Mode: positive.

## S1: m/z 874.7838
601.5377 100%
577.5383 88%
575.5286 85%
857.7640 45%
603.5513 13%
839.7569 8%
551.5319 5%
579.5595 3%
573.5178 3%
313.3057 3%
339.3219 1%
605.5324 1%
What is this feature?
Ion formula probably C55H104NO6+. Elutes at 27.9 min.

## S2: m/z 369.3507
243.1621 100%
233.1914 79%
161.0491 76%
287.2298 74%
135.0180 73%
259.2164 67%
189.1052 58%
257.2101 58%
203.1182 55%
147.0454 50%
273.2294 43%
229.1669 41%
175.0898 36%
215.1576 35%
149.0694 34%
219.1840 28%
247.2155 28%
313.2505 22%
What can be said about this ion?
The ion is C27H45+. A better scan would help confirm this. Much of the strong signal is not assigned to this ion. Elutes at 27.9 min.

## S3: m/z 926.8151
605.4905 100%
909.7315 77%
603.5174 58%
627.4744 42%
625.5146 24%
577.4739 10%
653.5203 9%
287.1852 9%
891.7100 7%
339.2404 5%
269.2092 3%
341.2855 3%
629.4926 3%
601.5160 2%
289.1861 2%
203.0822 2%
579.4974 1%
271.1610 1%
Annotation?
The ion is C59H108NO6+. Much of the strong signal is not assigned to this ion. Elutes at 28.0 min.

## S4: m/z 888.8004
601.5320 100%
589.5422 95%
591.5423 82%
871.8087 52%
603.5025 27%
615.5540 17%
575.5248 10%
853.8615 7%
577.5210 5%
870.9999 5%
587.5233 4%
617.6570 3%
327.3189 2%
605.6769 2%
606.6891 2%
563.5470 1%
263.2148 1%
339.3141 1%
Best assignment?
The ion is C56H106NO6+. Elutes at 28.0 min.

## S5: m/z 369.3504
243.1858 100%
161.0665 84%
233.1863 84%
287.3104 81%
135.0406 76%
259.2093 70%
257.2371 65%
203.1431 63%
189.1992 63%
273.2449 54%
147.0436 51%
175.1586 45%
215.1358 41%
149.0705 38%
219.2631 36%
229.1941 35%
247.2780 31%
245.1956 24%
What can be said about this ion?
Ion formula probably C27H45+. A better scan would help confirm this. Much of the strong signal is not assigned to this ion. Elutes at 28.1 min.

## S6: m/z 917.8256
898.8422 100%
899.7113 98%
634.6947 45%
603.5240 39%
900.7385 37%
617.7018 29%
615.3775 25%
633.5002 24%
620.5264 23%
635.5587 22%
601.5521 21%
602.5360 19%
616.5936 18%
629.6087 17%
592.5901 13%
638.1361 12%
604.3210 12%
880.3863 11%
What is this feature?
Ion formula probably C57H109N2O6+. A better scan would help confirm this. Elutes at 28.1 min.

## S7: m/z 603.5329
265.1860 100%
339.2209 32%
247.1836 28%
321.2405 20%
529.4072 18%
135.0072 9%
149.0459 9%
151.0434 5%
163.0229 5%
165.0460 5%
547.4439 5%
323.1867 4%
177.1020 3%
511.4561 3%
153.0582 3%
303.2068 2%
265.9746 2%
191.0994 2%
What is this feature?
Ion formula probably C39H71O4+. A better scan would help confirm this. Much of the strong signal is not assigned to this ion. Elutes at 28.1 min.

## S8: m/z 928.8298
629.5588 100%
911.8073 62% [C59H107O6+ (loss of NH3)]
601.5330 52%
631.5350 41%
603.5562 25% [C36H75O6+]
893.7836 7%
627.6047 4%
910.9091 4%
606.5895 4%
605.5948 3%
607.5458 2%
655.6289 1%
339.3273 1%
626.5620 1%
Which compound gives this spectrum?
Ion formula probably C59H110NO6+. A better scan would help confirm this. Confidence 0.75. Elutes at 28.2 min.

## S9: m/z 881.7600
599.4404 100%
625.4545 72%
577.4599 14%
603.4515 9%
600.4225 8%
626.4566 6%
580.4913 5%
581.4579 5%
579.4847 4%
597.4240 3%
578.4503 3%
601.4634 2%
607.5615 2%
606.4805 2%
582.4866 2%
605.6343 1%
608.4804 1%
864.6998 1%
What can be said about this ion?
Ion formula probably C57H101O6+. A better scan would help confirm this. Much of the strong signal is not assigned to this ion. Elutes at 28.2 min.

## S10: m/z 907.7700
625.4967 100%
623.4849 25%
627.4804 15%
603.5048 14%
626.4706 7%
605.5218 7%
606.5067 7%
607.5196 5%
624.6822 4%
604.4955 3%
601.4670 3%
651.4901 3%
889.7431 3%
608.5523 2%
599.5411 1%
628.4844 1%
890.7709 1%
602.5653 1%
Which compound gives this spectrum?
The ion is C57H104NaO6+. A better scan would help confirm this. Much of the strong signal is not assigned to this ion. Elutes at 28.2 min.

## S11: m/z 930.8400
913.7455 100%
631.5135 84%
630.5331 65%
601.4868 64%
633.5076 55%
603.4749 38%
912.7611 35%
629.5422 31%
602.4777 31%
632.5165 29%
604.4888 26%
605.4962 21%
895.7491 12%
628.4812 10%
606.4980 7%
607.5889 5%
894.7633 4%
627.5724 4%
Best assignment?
Ion formula probably C59H110NO6+. What was isolated is the M+2 isotope of that ion. Elutes at 28.2 min.

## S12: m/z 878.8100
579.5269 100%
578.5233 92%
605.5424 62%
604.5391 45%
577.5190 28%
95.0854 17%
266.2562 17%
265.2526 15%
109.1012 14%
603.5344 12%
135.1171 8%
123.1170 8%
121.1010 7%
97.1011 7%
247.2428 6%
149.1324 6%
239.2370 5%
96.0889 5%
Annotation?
Ion formula probably C55H106NO6+. What was isolated is the M+2 isotope of that ion. Elutes at 28.2 min.

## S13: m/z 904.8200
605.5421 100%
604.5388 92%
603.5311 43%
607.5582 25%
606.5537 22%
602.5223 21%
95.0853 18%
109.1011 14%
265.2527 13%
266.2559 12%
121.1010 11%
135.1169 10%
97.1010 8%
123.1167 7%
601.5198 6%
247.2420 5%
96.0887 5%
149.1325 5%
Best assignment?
Ion formula probably C57H108NO6+. What was isolated is the M+2 isotope of that ion. Elutes at 28.2 min.

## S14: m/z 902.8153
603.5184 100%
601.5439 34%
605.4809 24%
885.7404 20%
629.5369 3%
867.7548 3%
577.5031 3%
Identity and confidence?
Ion formula probably C57H108NO6+. Elutes at 28.3 min.

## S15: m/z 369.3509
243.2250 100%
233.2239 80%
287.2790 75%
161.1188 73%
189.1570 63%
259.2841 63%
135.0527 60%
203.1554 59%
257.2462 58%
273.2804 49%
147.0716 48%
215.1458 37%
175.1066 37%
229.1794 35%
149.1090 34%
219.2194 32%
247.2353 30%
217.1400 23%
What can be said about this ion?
Ion formula probably C27H45+. A better scan would help confirm this. Much of the strong signal is not assigned to this ion. Elutes at 28.3 min.

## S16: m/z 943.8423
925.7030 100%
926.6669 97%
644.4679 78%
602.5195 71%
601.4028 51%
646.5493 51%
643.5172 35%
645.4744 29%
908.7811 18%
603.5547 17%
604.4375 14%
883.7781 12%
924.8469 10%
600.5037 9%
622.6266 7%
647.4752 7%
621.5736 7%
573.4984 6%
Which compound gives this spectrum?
Ion formula probably C59H111N2O6+. Another ion of the same compound would help confirm this. Much of the strong signal is not assigned to this ion. Elutes at 28.3 min.

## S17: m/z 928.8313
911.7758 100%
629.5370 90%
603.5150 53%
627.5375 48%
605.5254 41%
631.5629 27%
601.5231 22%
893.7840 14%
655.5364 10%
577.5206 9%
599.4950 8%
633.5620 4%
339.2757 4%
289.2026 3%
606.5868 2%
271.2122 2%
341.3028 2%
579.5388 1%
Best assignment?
The ion is C59H110NO6+. Much of the strong signal is not assigned to this ion. Elutes at 28.3 min.

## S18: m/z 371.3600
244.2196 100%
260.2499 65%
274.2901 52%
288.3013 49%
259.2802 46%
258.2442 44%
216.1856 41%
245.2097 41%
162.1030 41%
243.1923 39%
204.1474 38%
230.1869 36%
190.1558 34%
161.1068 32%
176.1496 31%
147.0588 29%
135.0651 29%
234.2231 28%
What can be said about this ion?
Fragments with one fitting formula: 162.1030 C9H12N3+, 135.0651 C5H11O4+. Elutes at 28.3 min.

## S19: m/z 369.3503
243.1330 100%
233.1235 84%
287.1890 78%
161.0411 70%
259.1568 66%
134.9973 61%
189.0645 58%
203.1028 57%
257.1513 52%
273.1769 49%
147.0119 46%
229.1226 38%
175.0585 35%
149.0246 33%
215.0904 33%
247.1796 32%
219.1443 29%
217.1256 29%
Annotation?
The ion is C27H45+. A better scan would help confirm this. Much of the strong signal is not assigned to this ion. Elutes at 28.4 min.

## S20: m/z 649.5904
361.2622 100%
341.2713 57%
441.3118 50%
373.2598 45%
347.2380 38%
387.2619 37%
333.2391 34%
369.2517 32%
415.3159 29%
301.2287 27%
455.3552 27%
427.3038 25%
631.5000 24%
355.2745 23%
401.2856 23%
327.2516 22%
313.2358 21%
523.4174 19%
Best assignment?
Ion formula probably C45H77O2+. A better scan would help confirm this. Much of the strong signal is not assigned to this ion. Elutes at 28.4 min.

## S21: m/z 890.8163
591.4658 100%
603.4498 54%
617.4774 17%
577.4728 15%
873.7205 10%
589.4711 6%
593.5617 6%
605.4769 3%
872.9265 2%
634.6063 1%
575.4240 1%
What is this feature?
The ion is C56H108NO6+. A better scan would help confirm this. Much of the strong signal is not assigned to this ion. Elutes at 28.5 min.

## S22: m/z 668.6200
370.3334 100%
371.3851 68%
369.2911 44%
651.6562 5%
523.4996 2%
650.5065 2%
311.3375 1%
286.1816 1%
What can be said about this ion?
Ion formula probably C41H82NO5+. A better scan would help confirm this. Elutes at 28.5 min.

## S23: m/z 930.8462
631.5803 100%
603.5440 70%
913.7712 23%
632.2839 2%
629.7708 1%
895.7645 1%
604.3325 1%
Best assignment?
Ion formula probably C59H112NO6+. Elutes at 28.5 min.

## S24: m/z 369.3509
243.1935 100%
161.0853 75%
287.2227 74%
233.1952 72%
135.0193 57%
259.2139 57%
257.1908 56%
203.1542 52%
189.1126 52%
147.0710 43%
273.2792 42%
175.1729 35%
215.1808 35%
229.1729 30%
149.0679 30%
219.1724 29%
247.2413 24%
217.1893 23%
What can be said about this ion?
The ion is C27H45+. A better scan would help confirm this. Much of the strong signal is not assigned to this ion. Elutes at 28.6 min.

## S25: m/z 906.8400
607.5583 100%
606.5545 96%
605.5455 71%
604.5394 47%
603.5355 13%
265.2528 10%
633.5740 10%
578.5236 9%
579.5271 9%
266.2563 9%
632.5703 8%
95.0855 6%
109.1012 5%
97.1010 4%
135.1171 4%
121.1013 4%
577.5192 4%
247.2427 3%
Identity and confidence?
The ion is C57H110NO6+. What was isolated is the M+2 isotope of that ion. Elutes at 28.6 min.

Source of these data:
Species: Homo sapiens
MS platform: LTQ Velos ETD
Clinical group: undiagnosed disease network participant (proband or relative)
Method: LC-MS/MS lipidomics, positive mode
Material: blood plasma
Project: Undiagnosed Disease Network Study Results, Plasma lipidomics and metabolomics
